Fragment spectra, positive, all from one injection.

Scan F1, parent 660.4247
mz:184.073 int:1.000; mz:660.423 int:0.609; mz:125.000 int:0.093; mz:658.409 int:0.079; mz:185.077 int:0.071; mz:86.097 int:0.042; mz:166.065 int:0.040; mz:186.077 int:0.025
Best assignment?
Ion formula probably C34H63NO9P+. This scan alone may not settle the call. RT 9.1 min.
Peaks:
- m/z 86.097 C5H12N+
- m/z 125.000 C2H6O4P+
- m/z 184.073 C5H15NO4P+
- m/z 660.423 C34H63NO9P+ (precursor)

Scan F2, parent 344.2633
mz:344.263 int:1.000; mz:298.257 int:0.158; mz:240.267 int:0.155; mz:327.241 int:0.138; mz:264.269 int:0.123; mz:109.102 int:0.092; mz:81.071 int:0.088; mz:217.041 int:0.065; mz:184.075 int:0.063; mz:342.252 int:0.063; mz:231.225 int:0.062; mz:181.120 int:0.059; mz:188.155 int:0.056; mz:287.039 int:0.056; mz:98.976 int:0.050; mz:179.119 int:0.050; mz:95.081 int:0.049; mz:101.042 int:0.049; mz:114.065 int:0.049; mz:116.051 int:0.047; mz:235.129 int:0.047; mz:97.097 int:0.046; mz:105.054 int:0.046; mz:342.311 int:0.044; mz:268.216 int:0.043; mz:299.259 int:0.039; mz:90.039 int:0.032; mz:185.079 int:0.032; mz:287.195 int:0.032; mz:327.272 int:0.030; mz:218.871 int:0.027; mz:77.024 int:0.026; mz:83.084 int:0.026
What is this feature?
Neutral losses: CH2O2 to 298.257. Fragments with one fitting formula: 105.054 C4H9O3+. Formula: undetermined. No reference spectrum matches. RT 9.2 min.

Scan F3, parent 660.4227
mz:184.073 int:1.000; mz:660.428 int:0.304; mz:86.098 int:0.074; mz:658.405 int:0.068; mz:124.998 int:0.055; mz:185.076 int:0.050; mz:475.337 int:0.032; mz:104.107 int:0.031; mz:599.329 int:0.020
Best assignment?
Tentatively the lipid PS O-28:3 (C34H62NO9P, [M+H]+). This scan alone may not settle the call. RT 9.1 min.
Peaks:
- m/z 184.073 C5H15NO4P+
- m/z 660.428 C34H63NO9P+ (precursor)

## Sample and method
Organism or sample type: Homo sapiens
Instrument: maXis 4G
Preparation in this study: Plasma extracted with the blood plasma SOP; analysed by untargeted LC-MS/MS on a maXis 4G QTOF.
Clinical group: healthy
Material: blood plasma
Project: Nobel twin study blood plasma
Tags: blood, serum, twins, NAFLD, Cirrhosis
Repository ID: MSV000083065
